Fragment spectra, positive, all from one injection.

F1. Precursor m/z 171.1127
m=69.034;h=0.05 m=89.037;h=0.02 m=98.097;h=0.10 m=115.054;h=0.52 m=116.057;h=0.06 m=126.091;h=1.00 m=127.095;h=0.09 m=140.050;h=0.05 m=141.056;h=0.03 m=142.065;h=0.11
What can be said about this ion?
C8H15N2O2+; most likely C8H14N2O2 as [M+H]+. No structure assigned. Retention time: 55 s.
Structure candidates for C8H14N2O2 [M+H]+, most likely first: 2-methyl-5-propan-2-yl-2,5-dihydropyrazine-3,6-diol, CC1N=C(O)C(C(C)C)N=C1O, p=0.26; 3-ethyl-3,6-dimethylpiperazine-2,5-dione, CCC1(C)NC(=O)C(C)NC1=O, p=0.04; 6-ethyl-3,3-dimethylpiperazine-2,5-dione, CCC1NC(=O)C(C)(C)NC1=O, p=0.03; something else, p=0.67
Fragment ions: 126.091 C7H12NO+; 98.097 C6H12N+; 69.034 C4H5O+

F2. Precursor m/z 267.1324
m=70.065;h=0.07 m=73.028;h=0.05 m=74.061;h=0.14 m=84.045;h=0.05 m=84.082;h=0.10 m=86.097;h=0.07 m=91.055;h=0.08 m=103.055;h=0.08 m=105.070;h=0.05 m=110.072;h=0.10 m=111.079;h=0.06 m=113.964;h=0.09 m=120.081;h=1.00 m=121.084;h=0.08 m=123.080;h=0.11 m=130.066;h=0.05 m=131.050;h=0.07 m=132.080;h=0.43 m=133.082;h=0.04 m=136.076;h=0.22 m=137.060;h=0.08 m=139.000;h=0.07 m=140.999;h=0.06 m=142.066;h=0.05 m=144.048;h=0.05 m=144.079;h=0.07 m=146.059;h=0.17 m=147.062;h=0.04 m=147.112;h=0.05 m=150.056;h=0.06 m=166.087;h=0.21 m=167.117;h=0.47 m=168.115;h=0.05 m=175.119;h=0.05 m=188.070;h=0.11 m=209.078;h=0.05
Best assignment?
Ion formula probably C11H20N2NaO4+. This ion alone may not settle the call. Retention time: 57 s.
Fragment ions: 209.078 C9H14NaO4+; 175.119 C9H16N2Na+; 166.087 C9H12NO2+; 150.056 C8H8NO2+; 147.112 C6H15N2O2+; 146.059 C9H8NO+; 144.079 C8H11NNa+; 142.066 C10H8N+; 139.000 C4H4NaO4+; 137.060 C8H9O2+; 136.076 C8H10NO+; 132.080 C9H10N+; 131.050 C9H7O+; 130.066 C9H8N+; 123.080 C8H11O+; 120.081 C8H10N+; 111.079 C5H12NaO+; 105.070 C8H9+; 103.055 C8H7+; 91.055 C7H7+; 86.097 C5H12N+; 84.045 C4H6NO+; 74.061 C3H8NO+; 73.028 C3H5O2+; 70.065 C4H8N+

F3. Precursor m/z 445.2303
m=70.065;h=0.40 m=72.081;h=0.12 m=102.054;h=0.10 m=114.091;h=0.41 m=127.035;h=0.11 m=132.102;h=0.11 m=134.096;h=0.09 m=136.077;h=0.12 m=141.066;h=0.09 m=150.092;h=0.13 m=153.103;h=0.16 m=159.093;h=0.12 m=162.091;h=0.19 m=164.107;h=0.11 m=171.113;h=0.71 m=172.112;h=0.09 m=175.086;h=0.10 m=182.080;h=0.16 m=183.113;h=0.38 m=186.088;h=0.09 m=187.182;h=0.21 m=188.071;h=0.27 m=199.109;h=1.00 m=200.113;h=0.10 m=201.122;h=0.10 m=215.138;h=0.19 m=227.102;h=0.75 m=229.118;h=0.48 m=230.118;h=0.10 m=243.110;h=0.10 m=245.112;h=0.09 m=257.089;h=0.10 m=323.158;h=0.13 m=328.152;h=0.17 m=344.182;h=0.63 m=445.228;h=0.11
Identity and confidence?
Fragments with one fitting formula: 172.112 C12H14N+, 153.103 C8H13N2O+, 136.077 C8H10NO+, 134.096 C9H12N+, 102.054 C4H8NO2+, 72.081 C4H10N+, 70.065 C4H8N+. Formula candidates: C17H38N2O9P+ 0.08. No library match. Retention time: 64 s.

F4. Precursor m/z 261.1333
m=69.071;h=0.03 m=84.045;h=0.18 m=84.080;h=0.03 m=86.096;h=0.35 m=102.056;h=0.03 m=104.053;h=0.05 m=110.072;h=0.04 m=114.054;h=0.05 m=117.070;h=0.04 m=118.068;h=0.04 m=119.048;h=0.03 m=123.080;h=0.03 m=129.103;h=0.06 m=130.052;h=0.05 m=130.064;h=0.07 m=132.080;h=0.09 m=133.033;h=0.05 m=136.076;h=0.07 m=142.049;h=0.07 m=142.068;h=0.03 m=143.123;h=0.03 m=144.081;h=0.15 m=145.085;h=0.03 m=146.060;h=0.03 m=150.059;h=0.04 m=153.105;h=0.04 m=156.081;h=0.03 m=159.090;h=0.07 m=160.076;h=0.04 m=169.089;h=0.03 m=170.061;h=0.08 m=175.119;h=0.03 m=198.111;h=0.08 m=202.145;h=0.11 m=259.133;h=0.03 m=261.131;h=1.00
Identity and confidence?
Fragments with one fitting formula: 156.081 C11H10N+, 144.081 C10H10N+, 129.103 C6H13N2O+, 117.070 C9H9+, 102.056 C4H8NO2+, 86.096 C5H12N+, 84.080 C5H10N+, 84.045 C4H6NO+. Formula candidates: C13H17N4O2+ 0.12. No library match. Retention time: 65 s.

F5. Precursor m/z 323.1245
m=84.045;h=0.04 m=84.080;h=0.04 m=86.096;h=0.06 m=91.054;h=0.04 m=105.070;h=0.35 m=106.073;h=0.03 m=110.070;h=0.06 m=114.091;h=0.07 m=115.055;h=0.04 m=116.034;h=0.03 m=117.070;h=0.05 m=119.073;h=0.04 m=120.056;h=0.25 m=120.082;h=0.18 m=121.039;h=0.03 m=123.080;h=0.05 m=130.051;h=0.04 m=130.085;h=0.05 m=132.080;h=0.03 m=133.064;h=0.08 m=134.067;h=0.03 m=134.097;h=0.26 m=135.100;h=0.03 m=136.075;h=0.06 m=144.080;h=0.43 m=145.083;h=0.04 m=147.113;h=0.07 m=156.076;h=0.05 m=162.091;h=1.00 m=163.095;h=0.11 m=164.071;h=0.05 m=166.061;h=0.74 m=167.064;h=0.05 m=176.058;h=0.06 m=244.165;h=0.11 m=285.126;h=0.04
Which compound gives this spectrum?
Ion formula probably C15H19N2O6+. Retention time: 65 s.
Structure candidates for C15H18N2O6 [M+H]+, most likely first: O=CC(Cc1ccccc1)NCC(=O)NC(CC(=O)O)C(=O)O (in silico), p=0.12; something else, p=0.88
Fragment ions: 164.071 C9H10NO2+; 162.091 C10H12NO+; 144.080 C10H10N+; 136.075 C8H10NO+; 134.097 C9H12N+; 133.064 C9H9O+; 130.085 C6H12NO2+; 123.080 C8H11O+; 120.082 C8H10N+; 117.070 C9H9+; 114.091 C6H12NO+; 105.070 C8H9+; 91.054 C7H7+; 86.096 C5H12N+; 84.045 C4H6NO+

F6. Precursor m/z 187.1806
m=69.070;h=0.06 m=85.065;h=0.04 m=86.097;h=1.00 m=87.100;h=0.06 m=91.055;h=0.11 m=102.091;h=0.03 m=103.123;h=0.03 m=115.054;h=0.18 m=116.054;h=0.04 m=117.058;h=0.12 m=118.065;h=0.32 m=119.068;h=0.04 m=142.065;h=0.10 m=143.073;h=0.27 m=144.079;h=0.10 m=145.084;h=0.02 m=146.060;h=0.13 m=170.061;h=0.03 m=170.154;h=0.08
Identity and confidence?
C10H23N2O+; most likely C10H22N2O as [M+H]+. No structure assigned. Some main peaks are unassigned, so the spectrum may be mixed. Retention time: 66 s.

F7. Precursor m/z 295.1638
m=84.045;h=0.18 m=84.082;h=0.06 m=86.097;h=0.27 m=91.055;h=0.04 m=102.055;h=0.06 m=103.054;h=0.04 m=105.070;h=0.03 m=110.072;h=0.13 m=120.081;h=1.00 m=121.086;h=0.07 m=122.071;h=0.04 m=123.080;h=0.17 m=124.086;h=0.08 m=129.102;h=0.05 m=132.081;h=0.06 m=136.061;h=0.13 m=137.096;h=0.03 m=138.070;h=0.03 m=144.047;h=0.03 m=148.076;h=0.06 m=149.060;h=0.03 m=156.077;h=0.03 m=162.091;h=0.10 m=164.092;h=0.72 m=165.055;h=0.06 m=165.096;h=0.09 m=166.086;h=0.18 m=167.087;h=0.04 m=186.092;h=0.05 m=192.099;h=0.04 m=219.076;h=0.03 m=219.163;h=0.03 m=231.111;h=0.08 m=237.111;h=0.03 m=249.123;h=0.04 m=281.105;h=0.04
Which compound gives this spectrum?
Ion formula probably C15H23N2O4+. A better scan would help confirm this. Retention time: 68 s.
Structure candidates for C15H22N2O4 [M+H]+, most likely first: 2-(6-aminohexanoylamino)-3-(4-hydroxyphenyl)propanoic acid, NCCCCCC(=O)NC(Cc1ccc(O)cc1)C(=O)O, p=0.07; H-Leu-Tyr-OH, CC(C)CC(N)C(=O)NC(Cc1ccc(O)cc1)C(=O)O, p=0.07; something else, p=0.86
Fragment ions: 231.111 C13H15N2O2+; 186.092 C12H12NO+; 166.086 C9H12NO2+; 165.055 C9H9O3+; 164.092 C6H14NO4+; 162.091 C10H12NO+; 148.076 C9H10NO+; 136.061 C4H10NO4+; 132.081 C9H10N+; 129.102 C6H13N2O+; 123.080 C8H11O+; 120.081 C8H10N+; 103.054 C8H7+; 102.055 C4H8NO2+; 91.055 C7H7+; 86.097 C5H12N+; 84.082 C5H10N+; 84.045 C4H6NO+

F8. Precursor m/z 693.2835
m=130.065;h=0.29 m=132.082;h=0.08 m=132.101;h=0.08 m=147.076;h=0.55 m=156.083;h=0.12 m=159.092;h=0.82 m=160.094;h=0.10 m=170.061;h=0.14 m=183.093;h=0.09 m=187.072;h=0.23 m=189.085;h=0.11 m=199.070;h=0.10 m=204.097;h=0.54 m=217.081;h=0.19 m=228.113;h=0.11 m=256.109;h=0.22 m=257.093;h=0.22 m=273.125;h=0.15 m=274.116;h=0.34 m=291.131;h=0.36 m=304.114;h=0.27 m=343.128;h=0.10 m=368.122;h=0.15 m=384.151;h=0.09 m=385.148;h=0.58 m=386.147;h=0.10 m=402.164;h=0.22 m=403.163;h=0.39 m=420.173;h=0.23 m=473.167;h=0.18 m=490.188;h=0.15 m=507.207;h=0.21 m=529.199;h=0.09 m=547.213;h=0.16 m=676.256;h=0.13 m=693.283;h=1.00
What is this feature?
Losses from the precursor: NH3 to 676.256. Fragments with one fitting formula: 130.065 C9H8N+. Formula candidates: C28H45N4O16+ 0.14. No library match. Retention time: 69 s.

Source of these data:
Species: Homo sapiens
MS platform: maXis
Material: feces (swab extract)
Extract: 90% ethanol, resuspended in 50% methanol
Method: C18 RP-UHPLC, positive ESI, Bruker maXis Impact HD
Project: feeding study
